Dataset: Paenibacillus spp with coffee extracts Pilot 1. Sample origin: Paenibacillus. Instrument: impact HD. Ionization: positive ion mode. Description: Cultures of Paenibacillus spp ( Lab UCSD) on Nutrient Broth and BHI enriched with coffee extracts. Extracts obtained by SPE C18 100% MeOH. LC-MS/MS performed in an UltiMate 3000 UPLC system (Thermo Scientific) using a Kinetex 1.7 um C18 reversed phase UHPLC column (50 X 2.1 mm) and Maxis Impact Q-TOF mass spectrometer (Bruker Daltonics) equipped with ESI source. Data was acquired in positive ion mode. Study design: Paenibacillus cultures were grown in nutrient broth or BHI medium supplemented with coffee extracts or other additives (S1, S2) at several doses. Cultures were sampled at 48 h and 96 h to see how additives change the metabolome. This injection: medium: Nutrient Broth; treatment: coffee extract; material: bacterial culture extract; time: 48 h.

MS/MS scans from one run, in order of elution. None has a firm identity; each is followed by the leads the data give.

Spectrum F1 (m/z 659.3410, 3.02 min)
344.1723, 100 "C17H22N5O3+"
227.0864, 50
169.0760, 42 "C11H9N2+"
199.0894, 27
141.0784, 26
659.3401, 22 "precursor"
345.1753, 20
229.1024, 19 "C6H17N2O7+"
120.0545, 16
491.2463, 13 "C19H35N6O9+"
245.1113, 11 "C8H15N5O4+•"
217.1167, 10
316.1547, 10
70.0317, 9
247.1137, 9 "C7H15N6O4+"
298.1433, 8 "C18H20NO3+"
228.0894, 7
326.1608, 6
170.0791, 5
492.2495, 4
Assignment: Ion formula probably C32H47N6O9+. This spectrum alone may not be enough to confirm it. (p = 0.67).
Ranked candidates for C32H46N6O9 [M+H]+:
  CC(N)C(=O)N1CCCC1C(=O)NC(Cc1ccccc1)C(=O)N1CCCC1C(=O)NC(CCC(=O)O)C(=O)NC(C(=O)O)C(C)C (in silico), p=0.15
  not listed, p=0.85

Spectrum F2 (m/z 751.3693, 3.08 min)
489.2308, 100 "C19H33N6O9+"
263.1253, 89 "C11H15N6O2+"
751.3683, 71 "precursor"
326.1613, 65
261.1096, 64 "C11H13N6O2+"
233.1129, 41 "C9H17N2O5+"
197.1100, 36
360.1835, 32
166.0650, 32 "C12H8N+"
169.1126, 32
490.2339, 30
136.0512, 23 "C6H6N3O+"
461.2350, 21 "C18H33N6O8+"
209.0748, 18
342.1724, 16 "C21H20N5+"
264.1286, 15
392.1742, 12
70.0318, 12
327.1643, 12
374.1631, 11
588.3021, 11 "C29H42N5O8+"
181.0774, 10
262.1129, 10
120.0545, 8
361.1864, 7
234.1160, 6
491.2372, 6
462.2384, 6
293.1014, 5 "C15H17O6+"
72.0478, 5
229.1025, 4 "C6H17N2O7+"
298.1647, 4
589.3054, 4
Assignment: Ion formula probably C38H51N6O10+. This spectrum alone may not be enough to confirm it. (p = 0.65).
Ranked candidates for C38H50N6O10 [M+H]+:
  CC(C)C(NC(=O)C1CCCN1C(=O)C(N)Cc1ccc(O)cc1)C(=O)NC(CCC(=O)O)C(=O)N1CCCC1C(=O)NC(Cc1ccccc1)C(=O)O, p=0.49
  not listed, p=0.51

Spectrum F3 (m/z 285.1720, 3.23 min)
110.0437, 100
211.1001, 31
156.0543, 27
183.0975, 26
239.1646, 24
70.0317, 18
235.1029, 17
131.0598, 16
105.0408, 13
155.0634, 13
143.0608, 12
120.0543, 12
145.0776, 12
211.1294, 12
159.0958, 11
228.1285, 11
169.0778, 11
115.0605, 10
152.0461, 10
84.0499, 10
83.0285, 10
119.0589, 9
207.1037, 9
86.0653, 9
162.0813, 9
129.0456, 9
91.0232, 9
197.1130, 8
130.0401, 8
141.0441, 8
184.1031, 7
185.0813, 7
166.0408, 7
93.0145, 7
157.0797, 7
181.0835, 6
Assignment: Fragments with one fitting formula: 143.0608 C9H7N2+, 141.0441 C9H5N2+, 131.0598 C8H7N2+.

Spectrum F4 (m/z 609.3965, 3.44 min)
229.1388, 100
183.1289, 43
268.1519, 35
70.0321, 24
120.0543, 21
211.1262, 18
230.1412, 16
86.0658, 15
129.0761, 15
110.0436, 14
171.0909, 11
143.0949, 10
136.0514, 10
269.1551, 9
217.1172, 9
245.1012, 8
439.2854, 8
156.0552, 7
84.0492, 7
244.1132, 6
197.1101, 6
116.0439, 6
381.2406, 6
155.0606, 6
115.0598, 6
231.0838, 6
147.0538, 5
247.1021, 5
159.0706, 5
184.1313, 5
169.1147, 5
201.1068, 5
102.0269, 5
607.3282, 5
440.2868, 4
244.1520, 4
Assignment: Fragments with one fitting formula: 171.0909 C11H11N2+, 156.0552 C9H6N3+.

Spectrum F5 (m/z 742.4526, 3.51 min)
211.1268, 100
183.1295, 81
441.3019, 79
155.0591, 49
324.2184, 40
231.1543, 32
742.4514, 31 "precursor"
625.3704, 30
399.1961, 28 "C27H27O3+"
512.2835, 27 "C22H38N7O7+"
484.2884, 26
302.1389, 24
284.1271, 24 "C17H18NO3+"
442.3049, 23
127.0611, 19 "C4H7N4O+"
233.1128, 17 "C9H17N2O5+"
597.3749, 17 "C32H49N6O5+"
371.2014, 16 "C26H27O2+"
245.1136, 14
212.1299, 13
626.3740, 13
370.2043, 12
217.1167, 11
513.2869, 10
274.1418, 10 "C12H16N7O+"
120.0544, 9
184.1330, 8
70.0320, 8
325.2214, 8
485.2907, 8
86.0658, 8
261.1095, 7 "C11H13N6O2+"
400.1993, 7
598.3777, 7
223.1277, 6
358.2040, 6
Assignment: Ion formula probably C38H60N7O8+. This spectrum alone may not be enough to confirm it. (p = 0.51).
Ranked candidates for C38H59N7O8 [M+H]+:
  CCC(C)C(NC(=O)C(NC(=O)C1CCCN1C(=O)C(Cc1ccccc1)NC(=O)C1CCCN1C(=O)CN)C(C)CC)C(=O)NC(C(=O)O)C(C)C, p=0.11
  CCC(C)C(NC(=O)C1CCCN1C(=O)C(Cc1ccccc1)NC(=O)C1CCCN1C(=O)CN)C(=O)NC(CC(C)C)C(=O)NC(C(=O)O)C(C)C, p=0.06
  not listed, p=0.83

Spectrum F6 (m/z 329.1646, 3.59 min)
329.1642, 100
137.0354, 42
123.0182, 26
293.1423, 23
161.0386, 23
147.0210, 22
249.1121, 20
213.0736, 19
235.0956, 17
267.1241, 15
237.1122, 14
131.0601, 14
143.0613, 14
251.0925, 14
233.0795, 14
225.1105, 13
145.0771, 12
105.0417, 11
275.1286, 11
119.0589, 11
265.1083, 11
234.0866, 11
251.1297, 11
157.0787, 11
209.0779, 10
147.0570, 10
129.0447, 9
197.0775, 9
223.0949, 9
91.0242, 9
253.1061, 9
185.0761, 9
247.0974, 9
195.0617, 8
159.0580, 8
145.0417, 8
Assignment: Likely calcium adduct ion: CaC16H28NO2Na+. (p = 0.52)

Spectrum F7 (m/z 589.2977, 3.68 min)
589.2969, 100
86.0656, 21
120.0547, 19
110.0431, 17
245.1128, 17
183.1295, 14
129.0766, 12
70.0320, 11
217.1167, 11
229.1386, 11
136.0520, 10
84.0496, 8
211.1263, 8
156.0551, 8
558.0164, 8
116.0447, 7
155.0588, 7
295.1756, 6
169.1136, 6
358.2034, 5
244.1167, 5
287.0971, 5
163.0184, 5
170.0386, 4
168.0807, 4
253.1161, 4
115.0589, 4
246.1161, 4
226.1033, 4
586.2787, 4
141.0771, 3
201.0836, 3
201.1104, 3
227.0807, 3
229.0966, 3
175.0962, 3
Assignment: Fragments with one fitting formula: 156.0551 C9H6N3+, 141.0771 C5H9N4O+.

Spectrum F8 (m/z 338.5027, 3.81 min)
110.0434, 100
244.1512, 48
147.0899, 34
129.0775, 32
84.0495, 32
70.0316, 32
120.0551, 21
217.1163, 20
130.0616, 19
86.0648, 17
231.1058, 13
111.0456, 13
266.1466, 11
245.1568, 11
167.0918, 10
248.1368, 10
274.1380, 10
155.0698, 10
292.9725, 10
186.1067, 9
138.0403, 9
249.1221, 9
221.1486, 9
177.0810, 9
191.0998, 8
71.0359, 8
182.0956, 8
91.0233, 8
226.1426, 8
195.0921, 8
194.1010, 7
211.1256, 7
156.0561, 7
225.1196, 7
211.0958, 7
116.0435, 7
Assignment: Not annotated.

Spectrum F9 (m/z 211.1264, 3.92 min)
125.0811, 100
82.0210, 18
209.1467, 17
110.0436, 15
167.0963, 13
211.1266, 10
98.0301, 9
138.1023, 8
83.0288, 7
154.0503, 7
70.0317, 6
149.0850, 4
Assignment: Unknown.

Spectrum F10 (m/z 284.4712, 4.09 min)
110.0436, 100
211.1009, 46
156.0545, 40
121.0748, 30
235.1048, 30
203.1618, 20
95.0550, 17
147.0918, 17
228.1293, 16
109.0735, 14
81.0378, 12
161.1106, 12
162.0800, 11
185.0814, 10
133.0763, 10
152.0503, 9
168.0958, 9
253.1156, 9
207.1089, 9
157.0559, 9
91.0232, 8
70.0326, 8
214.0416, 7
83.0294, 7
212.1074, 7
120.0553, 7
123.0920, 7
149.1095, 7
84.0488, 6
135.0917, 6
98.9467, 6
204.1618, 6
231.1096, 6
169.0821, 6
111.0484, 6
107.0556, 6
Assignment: Not annotated.

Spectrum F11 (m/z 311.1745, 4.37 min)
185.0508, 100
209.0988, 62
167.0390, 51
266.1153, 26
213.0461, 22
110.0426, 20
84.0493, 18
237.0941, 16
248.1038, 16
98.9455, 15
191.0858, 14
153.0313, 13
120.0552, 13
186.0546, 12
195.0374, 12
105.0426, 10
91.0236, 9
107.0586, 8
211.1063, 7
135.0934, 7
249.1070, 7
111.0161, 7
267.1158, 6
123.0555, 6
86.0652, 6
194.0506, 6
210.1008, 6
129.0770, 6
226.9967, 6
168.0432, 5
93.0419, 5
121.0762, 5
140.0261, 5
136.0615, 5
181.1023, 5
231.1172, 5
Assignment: Neutral losses: C2H7N to 266.1153. Fragments with one fitting formula: 123.0555 C6H7N2O+, 121.0762 C7H9N2+.

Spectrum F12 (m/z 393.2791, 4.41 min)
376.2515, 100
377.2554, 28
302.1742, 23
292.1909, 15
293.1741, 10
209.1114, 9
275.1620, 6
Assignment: Formula candidates: C19H41N2O4S+ (score 0.41, explains 35%). Neutral losses: NH3 to 376.2515.

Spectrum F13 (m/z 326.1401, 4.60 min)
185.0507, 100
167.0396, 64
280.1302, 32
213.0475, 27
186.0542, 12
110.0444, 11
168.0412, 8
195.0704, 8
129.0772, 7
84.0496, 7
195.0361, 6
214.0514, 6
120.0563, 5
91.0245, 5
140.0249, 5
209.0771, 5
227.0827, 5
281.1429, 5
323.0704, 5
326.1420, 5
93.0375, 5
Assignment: Ion C19H20NO4+, likely [M+H]+ of C19H19NO4; structure open. Some main peaks are unassigned, so the spectrum may be mixed.

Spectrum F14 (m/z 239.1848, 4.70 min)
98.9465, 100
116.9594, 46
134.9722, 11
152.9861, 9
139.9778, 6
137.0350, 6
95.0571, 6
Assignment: Likely inorganic or metal-containing ion. (p = 0.80)

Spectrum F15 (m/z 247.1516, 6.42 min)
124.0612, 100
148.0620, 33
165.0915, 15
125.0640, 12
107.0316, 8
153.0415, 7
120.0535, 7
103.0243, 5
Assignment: No annotation.
